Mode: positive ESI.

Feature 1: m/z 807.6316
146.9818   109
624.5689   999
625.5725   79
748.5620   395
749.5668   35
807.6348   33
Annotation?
A weak lead: SM 40:2;O2, C45H89N2O6P, [M+Na]+. Retention time: 1314 s.
Annotated peaks: 807.6348 C45H89N2NaO6P+ (precursor) | 748.5620 C42H80NNaO6P+ loss of C3H9N | 146.9818 C2H5NaO4P+

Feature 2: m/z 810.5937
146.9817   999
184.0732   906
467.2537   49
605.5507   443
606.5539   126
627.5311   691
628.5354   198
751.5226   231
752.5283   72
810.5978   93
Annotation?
Best ion formula, uncertain: C44H86NNaO8P+. This scan alone may not settle the call. Retention time: 1314 s.
Annotated peaks: 810.5978 C44H86NNaO8P+ (precursor) | 751.5226 C41H77NaO8P+ loss of C3H9N | 605.5507 C39H73O4+ | 467.2537 C23H41NaO6P+ | 146.9817 C2H5NaO4P+

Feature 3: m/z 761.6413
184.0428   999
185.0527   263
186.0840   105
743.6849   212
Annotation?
A weak lead: SM 38:1;O2, C43H87N2O6P, [M+H]+. The selected precursor is its M+2 isotope peak. Retention time: 1318 s.

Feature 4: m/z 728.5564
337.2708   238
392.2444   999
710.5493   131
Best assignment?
Best ion formula, uncertain: C41H79NO7P+. Retention time: 1320 s.

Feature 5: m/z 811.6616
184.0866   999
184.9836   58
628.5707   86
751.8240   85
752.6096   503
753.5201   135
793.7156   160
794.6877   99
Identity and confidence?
Best ion formula, uncertain: C45H93N2NaO6P+. This scan alone may not settle the call. Retention time: 1322 s.

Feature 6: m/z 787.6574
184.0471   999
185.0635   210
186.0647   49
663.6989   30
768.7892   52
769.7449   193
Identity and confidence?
Best ion formula, uncertain: C45H90N2O6P+. The selected precursor is its M+2 isotope peak. Retention time: 1337 s.

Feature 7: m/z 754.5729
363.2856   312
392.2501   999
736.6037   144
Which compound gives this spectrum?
Ion formula C43H81NO7P+; adduct and structure open. Class: Glycerophospholipids. This scan alone may not settle the call. Retention time: 1340 s.

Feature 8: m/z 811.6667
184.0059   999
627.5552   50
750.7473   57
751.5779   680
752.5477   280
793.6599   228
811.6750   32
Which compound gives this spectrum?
Best ion formula, uncertain: C47H92N2O6P+. This scan alone may not settle the call. Retention time: 1344 s.

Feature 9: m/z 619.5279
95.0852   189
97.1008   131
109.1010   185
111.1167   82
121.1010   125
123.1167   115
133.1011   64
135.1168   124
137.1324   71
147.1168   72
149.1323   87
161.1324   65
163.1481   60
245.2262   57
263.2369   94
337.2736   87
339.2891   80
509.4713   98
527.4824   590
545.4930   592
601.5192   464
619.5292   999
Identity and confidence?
Ion C39H71O5+, likely [M+H]+ of C39H70O5; structure open. Retention time: 1346 s.
Annotated peaks: 619.5292 C39H71O5+ (precursor) | 601.5192 C39H69O4+ loss of H2O | 545.4930 C36H65O3+ loss of C3H6O2 | 527.4824 C36H63O2+ loss of C3H8O3 | 509.4713 C36H61O+ | 339.2891 C21H39O3+ | 337.2736 C21H37O3+ | 263.2369 C18H31O+ | 245.2262 C18H29+ | 163.1481 C12H19+ | 161.1324 C12H17+ | 149.1323 C11H17+ | 147.1168 C11H15+ | 137.1324 C10H17+ | 135.1168 C10H15+ | 133.1011 C10H13+ | 123.1167 C9H15+ | 121.1010 C9H13+ | 111.1167 C8H15+ | 109.1010 C8H13+ | 97.1008 C7H13+ | 95.0852 C7H11+

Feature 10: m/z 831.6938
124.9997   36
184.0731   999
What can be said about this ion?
Ion C47H96N2O7P+, likely [M+H]+ of C47H95N2O7P; structure open. Retention time: 1348 s.
Annotated peaks: 184.0731 C5H15NO4P+

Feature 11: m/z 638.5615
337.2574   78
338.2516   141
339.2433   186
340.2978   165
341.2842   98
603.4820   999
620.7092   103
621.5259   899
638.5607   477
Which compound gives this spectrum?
Best ion formula, uncertain: C39H74NO5+. The selected precursor is its M+2 isotope peak. Retention time: 1349 s.

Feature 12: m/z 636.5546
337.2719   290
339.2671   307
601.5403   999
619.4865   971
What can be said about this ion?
Best ion formula, uncertain: C39H74NO5+. Retention time: 1350 s.
Annotated peaks: 601.5403 C39H71NO3+• | 339.2671 C24H35O+ | 337.2719 C21H37O3+

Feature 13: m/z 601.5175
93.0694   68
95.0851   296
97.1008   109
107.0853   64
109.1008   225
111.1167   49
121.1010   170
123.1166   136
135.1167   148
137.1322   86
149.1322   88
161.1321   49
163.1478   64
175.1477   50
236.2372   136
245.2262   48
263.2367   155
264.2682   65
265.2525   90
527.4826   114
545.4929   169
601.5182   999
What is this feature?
Best ion formula, uncertain: C39H69O4+. Retention time: 1353 s.
Annotated peaks: 601.5182 C39H69O4+ (precursor) | 545.4929 C36H65O3+ loss of C3H4O | 527.4826 C36H63O2+ loss of C3H6O2 | 265.2525 C18H33O+ | 263.2367 C18H31O+ | 245.2262 C18H29+ | 175.1477 C13H19+ | 163.1478 C12H19+ | 161.1321 C12H17+ | 149.1322 C11H17+ | 137.1322 C10H17+ | 135.1167 C10H15+ | 123.1166 C9H15+ | 121.1010 C9H13+ | 111.1167 C8H15+ | 109.1008 C8H13+ | 107.0853 C8H11+ | 97.1008 C7H13+ | 95.0851 C7H11+ | 93.0694 C7H9+

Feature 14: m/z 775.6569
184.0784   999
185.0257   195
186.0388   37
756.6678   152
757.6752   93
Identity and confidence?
Best ion formula, uncertain: C44H90N2O6P+. The selected precursor is its M+2 isotope peak. Retention time: 1357 s.

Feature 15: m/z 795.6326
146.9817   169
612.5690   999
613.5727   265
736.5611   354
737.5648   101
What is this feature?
Ion C44H89N2NaO6P+, likely [M+Na]+ of C44H89N2O6P; structure open. Class: Sphingolipids. Retention time: 1357 s.
Annotated peaks: 736.5611 C41H80NNaO6P+ loss of C3H9N | 146.9817 C2H5NaO4P+

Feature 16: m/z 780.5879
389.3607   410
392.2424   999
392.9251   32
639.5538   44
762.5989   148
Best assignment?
Best ion formula, uncertain: C45H83NO7P+. Retention time: 1359 s.

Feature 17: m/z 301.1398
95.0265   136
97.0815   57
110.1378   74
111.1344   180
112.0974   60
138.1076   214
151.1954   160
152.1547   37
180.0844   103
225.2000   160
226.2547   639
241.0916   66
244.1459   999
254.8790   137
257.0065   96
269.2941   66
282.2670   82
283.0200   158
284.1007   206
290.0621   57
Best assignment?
Best ion formula, uncertain: C16H22NaO4+. This scan alone may not settle the call. Retention time: 1362 s.

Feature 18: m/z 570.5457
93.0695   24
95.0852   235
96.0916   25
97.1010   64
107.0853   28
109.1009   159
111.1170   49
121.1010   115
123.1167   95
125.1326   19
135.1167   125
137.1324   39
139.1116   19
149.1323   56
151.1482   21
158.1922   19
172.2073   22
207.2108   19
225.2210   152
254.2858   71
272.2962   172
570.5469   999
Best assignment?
Best ion formula, uncertain: C35H72NO4+. This scan alone may not settle the call. Retention time: 1363 s.
Annotated peaks: 570.5469 C35H72NO4+ (precursor) | 225.2210 C15H29O+ | 207.2108 C15H27+ | 151.1482 C11H19+ | 149.1323 C11H17+ | 139.1116 C9H15O+ | 137.1324 C10H17+ | 135.1167 C10H15+ | 125.1326 C9H17+ | 123.1167 C9H15+ | 121.1010 C9H13+ | 111.1170 C8H15+ | 109.1009 C8H13+ | 107.0853 C8H11+ | 97.1010 C7H13+ | 95.0852 C7H11+ | 93.0695 C7H9+

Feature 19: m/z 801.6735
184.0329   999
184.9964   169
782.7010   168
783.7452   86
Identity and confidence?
Best ion formula, uncertain: C46H92N2O6P+. The selected precursor is its M+2 isotope peak. Retention time: 1366 s.

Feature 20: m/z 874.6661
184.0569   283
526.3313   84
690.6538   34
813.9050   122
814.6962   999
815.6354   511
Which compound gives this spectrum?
Best ion formula, uncertain: C52H93NO7P+. This scan alone may not settle the call. Retention time: 1369 s.

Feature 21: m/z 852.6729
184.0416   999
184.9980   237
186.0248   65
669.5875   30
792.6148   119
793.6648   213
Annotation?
Best ion formula, uncertain: C50H93NO7P+. The selected precursor is its M+2 isotope peak. Retention time: 1370 s.

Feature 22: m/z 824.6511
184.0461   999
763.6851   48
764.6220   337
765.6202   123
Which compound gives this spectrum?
Best ion formula, uncertain: C48H91NO7P+. This scan alone may not settle the call. Retention time: 1371 s.

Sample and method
Organism: Homo sapiens
Acquired on: LTQ Velos ETD
Sample: method: LC-MS/MS lipidomics positive mode; clinical group: undiagnosed disease network participant (proband or relative); material: blood plasma
Data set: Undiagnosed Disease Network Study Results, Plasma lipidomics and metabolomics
